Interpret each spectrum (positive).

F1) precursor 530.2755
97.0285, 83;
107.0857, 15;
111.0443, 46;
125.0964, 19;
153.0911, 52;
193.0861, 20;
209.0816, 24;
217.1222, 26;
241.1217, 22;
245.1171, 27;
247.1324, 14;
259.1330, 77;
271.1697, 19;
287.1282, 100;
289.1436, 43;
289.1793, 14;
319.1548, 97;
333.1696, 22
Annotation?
Best ion formula, uncertain: C29H40NO8+. Estimated probability 0.56. Observed at 5.7 min.
Peak assignments: m/z 333.1696 C19H25O5+; m/z 319.1548 C18H23O5+; m/z 289.1436 C17H21O4+; m/z 287.1282 C17H19O4+; m/z 271.1697 C18H23O2+; m/z 259.1330 C16H19O3+; m/z 247.1324 C15H19O3+; m/z 245.1171 C15H17O3+; m/z 217.1222 C14H17O2+; m/z 209.0816 C11H13O4+; m/z 193.0861 C11H13O3+; m/z 153.0911 C9H13O2+; m/z 125.0964 C8H13O+; m/z 111.0443 C6H7O2+; m/z 107.0857 C8H11+; m/z 97.0285 C5H5O2+

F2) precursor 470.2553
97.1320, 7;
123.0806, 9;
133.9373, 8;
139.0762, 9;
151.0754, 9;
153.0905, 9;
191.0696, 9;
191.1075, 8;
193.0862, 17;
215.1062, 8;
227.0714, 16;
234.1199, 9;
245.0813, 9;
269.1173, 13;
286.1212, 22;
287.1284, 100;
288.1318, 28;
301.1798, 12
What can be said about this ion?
Best ion formula, uncertain: C27H36NO6+. A better scan would help confirm this. Estimated probability 0.68. Observed at 5.8 min.
Peak assignments: m/z 301.1798 C19H25O3+; m/z 287.1284 C17H19O4+; m/z 286.1212 C17H18O4+•; m/z 269.1173 C17H17O3+; m/z 245.0813 C14H13O4+; m/z 227.0714 C14H11O3+; m/z 215.1062 C14H15O2+; m/z 193.0862 C11H13O3+; m/z 191.1075 C12H15O2+; m/z 153.0905 C9H13O2+; m/z 151.0754 C9H11O2+; m/z 139.0762 C8H11O2+

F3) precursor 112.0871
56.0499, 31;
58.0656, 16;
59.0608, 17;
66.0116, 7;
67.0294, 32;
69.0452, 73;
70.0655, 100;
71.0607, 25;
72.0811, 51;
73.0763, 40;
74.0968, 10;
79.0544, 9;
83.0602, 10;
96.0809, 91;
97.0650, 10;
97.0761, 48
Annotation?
Likely formula C5H9N3 ([M+H]+, ion C5H10N3+). Estimated probability 0.85. Observed at 8.2 min.
Peak assignments: m/z 83.0602 C4H7N2+ (loss of CH3N); m/z 73.0763 C3H9N2+ (loss of C2HN); m/z 72.0811 C4H10N+ (loss of CN2); m/z 71.0607 C3H7N2+ (loss of C2H3N); m/z 70.0655 C4H8N+ (loss of CH2N2); m/z 69.0452 C3H5N2+ (loss of C2H5N); m/z 67.0294 C3H3N2+ (loss of C2H7N); m/z 59.0608 C2H7N2+ (loss of C3H3N); m/z 58.0656 C3H8N+ (loss of C2H2N2); m/z 56.0499 C3H6N+ (loss of C2H4N2)

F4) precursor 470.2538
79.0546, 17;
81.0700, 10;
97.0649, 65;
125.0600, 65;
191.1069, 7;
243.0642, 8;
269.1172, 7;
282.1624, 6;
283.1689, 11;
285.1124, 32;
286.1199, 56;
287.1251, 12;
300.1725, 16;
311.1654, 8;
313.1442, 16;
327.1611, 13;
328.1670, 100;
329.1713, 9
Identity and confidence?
Likely formula C27H32O6 ([M+NH4]+, ion C27H36NO6+). Estimated probability 0.90. Observed at 6.3 min.
Peak assignments: m/z 328.1670 C20H24O4+•; m/z 313.1442 C19H21O4+; m/z 311.1654 C20H23O3+; m/z 300.1725 C19H24O3+•; m/z 286.1199 C17H18O4+•; m/z 285.1124 C17H17O4+; m/z 283.1689 C19H23O2+; m/z 269.1172 C17H17O3+; m/z 191.1069 C12H15O2+; m/z 125.0600 C7H9O2+; m/z 97.0649 C6H9O+; m/z 81.0700 C6H9+; m/z 79.0546 C6H7+

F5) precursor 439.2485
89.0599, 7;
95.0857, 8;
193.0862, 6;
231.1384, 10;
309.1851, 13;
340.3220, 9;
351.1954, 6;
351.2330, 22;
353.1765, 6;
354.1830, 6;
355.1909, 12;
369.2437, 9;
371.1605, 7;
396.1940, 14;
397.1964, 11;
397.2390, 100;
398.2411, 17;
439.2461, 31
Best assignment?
Likely formula C27H34O5 ([M+H]+, ion C27H35O5+). Estimated probability 0.71. Observed at 6.1 min.
Peak assignments: m/z 439.2461 precursor; m/z 397.2390 C25H33O4+ (loss of C2H2O); m/z 396.1940 C24H28O5+•; m/z 369.2437 C24H33O3+ (loss of C3H2O2); m/z 355.1909 C22H27O4+ (loss of C5H8O); m/z 353.1765 C22H25O4+ (loss of C5H10O); m/z 351.2330 C24H31O2+ (loss of C3H4O3); m/z 351.1954 C23H27O3+ (loss of C4H8O2); m/z 309.1851 C21H25O2+; m/z 231.1384 C15H19O2+; m/z 193.0862 C11H13O3+; m/z 95.0857 C7H11+

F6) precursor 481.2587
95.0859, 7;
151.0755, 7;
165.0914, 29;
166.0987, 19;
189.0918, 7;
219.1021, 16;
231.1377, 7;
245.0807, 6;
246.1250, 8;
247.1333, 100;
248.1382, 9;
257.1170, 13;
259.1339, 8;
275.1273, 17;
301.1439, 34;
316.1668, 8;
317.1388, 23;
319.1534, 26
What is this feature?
Best ion formula, uncertain: C29H37O6+. Estimated probability 0.82. Observed at 6.2 min.
Peak assignments: m/z 317.1388 C18H21O5+; m/z 301.1439 C18H21O4+; m/z 259.1339 C16H19O3+; m/z 257.1170 C16H17O3+; m/z 247.1333 C15H19O3+; m/z 245.0807 C14H13O4+; m/z 231.1377 C15H19O2+; m/z 219.1021 C13H15O3+; m/z 189.0918 C12H13O2+; m/z 166.0987 C10H14O2+•; m/z 165.0914 C10H13O2+; m/z 151.0755 C9H11O2+; m/z 95.0859 C7H11+

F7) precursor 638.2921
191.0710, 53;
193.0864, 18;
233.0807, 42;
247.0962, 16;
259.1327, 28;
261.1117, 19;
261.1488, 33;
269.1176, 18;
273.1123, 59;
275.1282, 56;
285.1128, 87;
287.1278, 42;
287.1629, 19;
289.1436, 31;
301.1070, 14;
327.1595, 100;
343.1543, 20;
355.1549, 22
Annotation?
Ranked ion formulas (unconfirmed): C30H44N3O12+ (score 0.13, explains 100%). Observed at 6.3 min.

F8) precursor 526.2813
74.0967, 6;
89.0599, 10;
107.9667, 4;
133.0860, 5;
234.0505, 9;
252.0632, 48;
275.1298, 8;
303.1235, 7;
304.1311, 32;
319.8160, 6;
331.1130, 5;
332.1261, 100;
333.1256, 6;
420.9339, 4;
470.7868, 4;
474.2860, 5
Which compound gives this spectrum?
Ranked ion formulas (unconfirmed): C25H45NNaO7S+ (score 0.09, explains 84%). Small ions: 89.0599 C4H9O2+, 74.0967 C4H12N+. Observed at 6.3 min.

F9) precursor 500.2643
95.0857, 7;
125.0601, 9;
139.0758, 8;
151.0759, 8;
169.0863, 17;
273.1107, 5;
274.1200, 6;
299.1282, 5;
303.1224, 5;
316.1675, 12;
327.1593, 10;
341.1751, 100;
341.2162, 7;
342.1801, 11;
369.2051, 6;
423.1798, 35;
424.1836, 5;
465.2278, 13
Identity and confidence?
Likely formula C28H34O7 ([M+NH4]+, ion C28H38NO7+). Estimated probability 0.84. Observed at 6.1 min.
Peak assignments: m/z 465.2278 C28H33O6+ (loss of H2O + NH3); m/z 423.1798 C25H27O6+ (loss of C3H11NO); m/z 341.1751 C21H25O4+; m/z 327.1593 C20H23O4+; m/z 316.1675 C19H24O4+•; m/z 303.1224 C17H19O5+; m/z 299.1282 C18H19O4+; m/z 169.0863 C9H13O3+; m/z 151.0759 C9H11O2+; m/z 139.0758 C8H11O2+; m/z 125.0601 C7H9O2+; m/z 95.0857 C7H11+

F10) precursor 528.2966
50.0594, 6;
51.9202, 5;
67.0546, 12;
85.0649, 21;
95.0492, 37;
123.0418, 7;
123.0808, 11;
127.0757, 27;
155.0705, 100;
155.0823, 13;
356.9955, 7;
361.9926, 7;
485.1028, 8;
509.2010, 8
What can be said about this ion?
Small ions: 155.0823 C7H11N2O2+, 155.0705 C8H11O3+, 127.0757 C7H11O2+, 95.0492 C6H7O+, 85.0649 C5H9O+, 67.0546 C5H7+. Observed at 6.1 min.

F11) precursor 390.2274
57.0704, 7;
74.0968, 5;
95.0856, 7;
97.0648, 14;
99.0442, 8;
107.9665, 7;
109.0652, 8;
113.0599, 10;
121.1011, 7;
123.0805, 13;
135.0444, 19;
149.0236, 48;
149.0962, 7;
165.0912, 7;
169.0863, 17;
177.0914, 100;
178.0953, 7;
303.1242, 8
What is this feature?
Best ion formula, uncertain: C22H32NO5+. Estimated probability 0.54. Observed at 6.3 min.
Chance of each structure for C22H28O5 [M+NH4]+: 0.15 Pyrethrin II, C=CC=CCC1=C(C)C(OC(=O)C2C(C=C(C)C(=O)OC)C2(C)C)CC1=O; 0.85 none of these
Peak assignments: m/z 303.1242 C17H19O5+ (loss of C5H13N); m/z 177.0914 C11H13O2+; m/z 169.0863 C9H13O3+; m/z 165.0912 C10H13O2+; m/z 149.0962 C10H13O+; m/z 149.0236 C8H5O3+; m/z 135.0444 C8H7O2+; m/z 121.1011 C9H13+; m/z 113.0599 C6H9O2+; m/z 109.0652 C7H9O+; m/z 99.0442 C5H7O2+; m/z 97.0648 C6H9O+; m/z 95.0856 C7H11+; m/z 57.0704 C4H9+

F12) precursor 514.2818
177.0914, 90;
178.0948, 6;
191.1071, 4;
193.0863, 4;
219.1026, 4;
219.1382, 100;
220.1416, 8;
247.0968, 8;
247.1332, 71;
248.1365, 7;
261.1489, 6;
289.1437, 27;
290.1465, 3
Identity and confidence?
Best ion formula, uncertain: C29H40NO7+. Estimated probability 0.60. Observed at 6.7 min.
Chance of each structure for C29H36O7 [M+NH4]+: 0.04 CCCc1c(OCCCOc2ccc(C(C)=O)c(O)c2CC2CC2)ccc2c1OC(C(=O)OC)CC2; 0.04 C=CCc1c(OCCCOc2ccc3c(c2CCC)OC(C(=O)OC)CC3)ccc(C(C)=O)c1OC; 0.03 CCCc1c(OCCCOc2ccc(C(C)=O)c(OC)c2CC2CC2)ccc2c1OC(C(=O)O)CC2; 0.89 none of these
Peak assignments: m/z 289.1437 C17H21O4+; m/z 261.1489 C16H21O3+; m/z 247.1332 C15H19O3+; m/z 247.0968 C14H15O4+; m/z 219.1382 C14H19O2+; m/z 193.0863 C11H13O3+; m/z 177.0914 C11H13O2+

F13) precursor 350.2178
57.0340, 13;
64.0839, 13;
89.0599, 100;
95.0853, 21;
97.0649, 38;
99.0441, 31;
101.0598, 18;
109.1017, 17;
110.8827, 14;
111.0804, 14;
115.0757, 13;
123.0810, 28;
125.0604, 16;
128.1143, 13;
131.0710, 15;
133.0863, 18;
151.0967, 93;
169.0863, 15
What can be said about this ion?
Likely formula C16H28O7 ([M+NH4]+, ion C16H32NO7+). Estimated probability 0.80. Observed at 7.6 min.
Peak assignments: m/z 169.0863 C9H13O3+; m/z 151.0967 C6H15O4+; m/z 133.0863 C6H13O3+; m/z 131.0710 C6H11O3+; m/z 125.0604 C7H9O2+; m/z 115.0757 C6H11O2+; m/z 111.0804 C7H11O+; m/z 109.1017 C8H13+; m/z 101.0598 C5H9O2+; m/z 99.0441 C5H7O2+; m/z 97.0649 C6H9O+; m/z 95.0853 C7H11+; m/z 89.0599 C4H9O2+; m/z 57.0340 C3H5O+

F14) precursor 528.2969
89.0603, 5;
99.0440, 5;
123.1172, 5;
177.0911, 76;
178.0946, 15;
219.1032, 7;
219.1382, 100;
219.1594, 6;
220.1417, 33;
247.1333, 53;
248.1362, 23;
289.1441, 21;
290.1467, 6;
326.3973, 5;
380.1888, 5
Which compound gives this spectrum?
Small ions: 123.1172 C9H15+, 89.0603 C4H9O2+. Observed at 6.8 min.

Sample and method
Source: Homo sapiens
Acquired on: Q Exactive
Preparation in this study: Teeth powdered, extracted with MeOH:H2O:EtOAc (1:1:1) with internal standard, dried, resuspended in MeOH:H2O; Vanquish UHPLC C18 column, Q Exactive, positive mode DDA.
Treatment: peroxymonosulfate bleaching
Material: tooth crown (enamel and dentin)
Method: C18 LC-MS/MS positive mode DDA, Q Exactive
Study: phase 3 300 human teeth samples
